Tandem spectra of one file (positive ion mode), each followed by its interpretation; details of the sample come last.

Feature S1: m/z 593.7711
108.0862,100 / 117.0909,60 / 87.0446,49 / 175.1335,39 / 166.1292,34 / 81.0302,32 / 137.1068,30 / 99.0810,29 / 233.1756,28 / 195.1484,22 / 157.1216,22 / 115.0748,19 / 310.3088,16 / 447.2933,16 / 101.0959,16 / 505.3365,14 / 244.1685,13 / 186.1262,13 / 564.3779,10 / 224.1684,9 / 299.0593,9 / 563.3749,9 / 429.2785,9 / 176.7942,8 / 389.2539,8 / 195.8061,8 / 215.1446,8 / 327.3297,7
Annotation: Small ions: 99.0810 C6H11O+, 87.0446 C4H7O2+. Formula: undetermined. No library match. RT = 9.4 min

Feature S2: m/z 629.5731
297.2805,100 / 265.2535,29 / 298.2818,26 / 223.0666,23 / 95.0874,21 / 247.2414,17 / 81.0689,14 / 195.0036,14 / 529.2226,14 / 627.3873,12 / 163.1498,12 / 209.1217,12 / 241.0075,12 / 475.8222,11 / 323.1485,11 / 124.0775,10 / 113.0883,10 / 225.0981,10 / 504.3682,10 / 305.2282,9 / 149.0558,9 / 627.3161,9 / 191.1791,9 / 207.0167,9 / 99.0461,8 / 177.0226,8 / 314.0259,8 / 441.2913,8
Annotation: Best ion formula, uncertain: C38H77O6+. RT = 6.9 min

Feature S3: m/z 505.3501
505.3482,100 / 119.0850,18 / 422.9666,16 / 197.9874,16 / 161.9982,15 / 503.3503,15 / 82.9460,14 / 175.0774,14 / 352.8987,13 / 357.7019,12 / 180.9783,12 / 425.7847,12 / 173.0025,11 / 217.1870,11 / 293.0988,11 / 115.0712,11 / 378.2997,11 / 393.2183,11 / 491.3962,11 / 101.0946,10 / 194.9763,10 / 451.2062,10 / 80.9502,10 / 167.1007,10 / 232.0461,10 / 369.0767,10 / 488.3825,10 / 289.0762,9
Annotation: Small ions: 119.0850 C9H11+. Formula: undetermined. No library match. RT = 7.8 min

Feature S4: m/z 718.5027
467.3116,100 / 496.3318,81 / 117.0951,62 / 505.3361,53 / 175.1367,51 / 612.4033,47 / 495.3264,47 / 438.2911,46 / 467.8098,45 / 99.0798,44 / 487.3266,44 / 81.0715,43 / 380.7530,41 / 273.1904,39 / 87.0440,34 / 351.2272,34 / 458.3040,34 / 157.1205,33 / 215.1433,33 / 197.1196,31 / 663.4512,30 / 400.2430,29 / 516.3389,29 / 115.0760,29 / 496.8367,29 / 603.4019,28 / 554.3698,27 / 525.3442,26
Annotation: Small ions: 115.0760 C6H11O2+, 87.0440 C4H7O2+. Formula: undetermined. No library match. RT = 9.4 min

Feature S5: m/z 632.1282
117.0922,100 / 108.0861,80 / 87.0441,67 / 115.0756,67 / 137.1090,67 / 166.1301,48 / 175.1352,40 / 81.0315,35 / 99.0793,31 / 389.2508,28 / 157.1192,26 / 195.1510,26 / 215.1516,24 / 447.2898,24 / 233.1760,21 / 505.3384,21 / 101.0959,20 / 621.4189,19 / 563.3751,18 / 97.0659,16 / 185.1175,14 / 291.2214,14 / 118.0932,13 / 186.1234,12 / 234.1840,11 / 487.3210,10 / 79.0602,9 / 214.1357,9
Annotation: Small ions: 117.0922 C6H13O2+, 97.0659 C6H9O+, 87.0441 C4H7O2+. Formula: undetermined. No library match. RT = 9.9 min

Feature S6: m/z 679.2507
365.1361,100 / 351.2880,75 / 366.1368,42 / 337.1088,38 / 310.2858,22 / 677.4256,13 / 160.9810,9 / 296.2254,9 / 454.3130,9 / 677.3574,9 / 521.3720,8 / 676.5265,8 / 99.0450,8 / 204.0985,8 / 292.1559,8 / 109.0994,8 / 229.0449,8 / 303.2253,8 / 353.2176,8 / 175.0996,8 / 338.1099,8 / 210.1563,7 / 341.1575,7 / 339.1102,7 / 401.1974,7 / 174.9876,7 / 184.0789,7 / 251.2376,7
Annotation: Small ions: 99.0450 C5H7O2+. Formula: undetermined. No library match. RT = 7.3 min

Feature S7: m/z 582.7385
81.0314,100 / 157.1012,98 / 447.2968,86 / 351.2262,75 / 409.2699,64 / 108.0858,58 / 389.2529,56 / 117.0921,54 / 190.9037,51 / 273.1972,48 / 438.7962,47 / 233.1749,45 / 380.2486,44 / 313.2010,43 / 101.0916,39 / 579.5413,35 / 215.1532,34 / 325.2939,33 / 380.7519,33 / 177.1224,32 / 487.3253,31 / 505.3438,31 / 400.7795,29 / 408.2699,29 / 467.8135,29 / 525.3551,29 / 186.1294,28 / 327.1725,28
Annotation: Small ions: 157.1012 C12H13+, 117.0921 C6H13O2+. Formula: undetermined. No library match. RT = 9.2 min

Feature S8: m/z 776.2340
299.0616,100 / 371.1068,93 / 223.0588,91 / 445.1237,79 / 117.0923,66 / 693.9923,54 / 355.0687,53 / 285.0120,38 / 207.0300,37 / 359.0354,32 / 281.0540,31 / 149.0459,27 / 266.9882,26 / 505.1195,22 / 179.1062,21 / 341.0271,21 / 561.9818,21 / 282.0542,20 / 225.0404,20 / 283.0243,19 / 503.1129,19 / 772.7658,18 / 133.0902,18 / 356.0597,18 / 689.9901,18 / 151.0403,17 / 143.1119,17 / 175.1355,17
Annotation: Small ions: 117.0923 C6H13O2+. Formula: undetermined. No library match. RT = 9.0 min

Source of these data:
Species: Homo sapiens
MS platform: maXis
Material: stool
Clinical group: born by C-section
Extract: 90% EtOH
Treatment: antibiotic use within <1 week
Study: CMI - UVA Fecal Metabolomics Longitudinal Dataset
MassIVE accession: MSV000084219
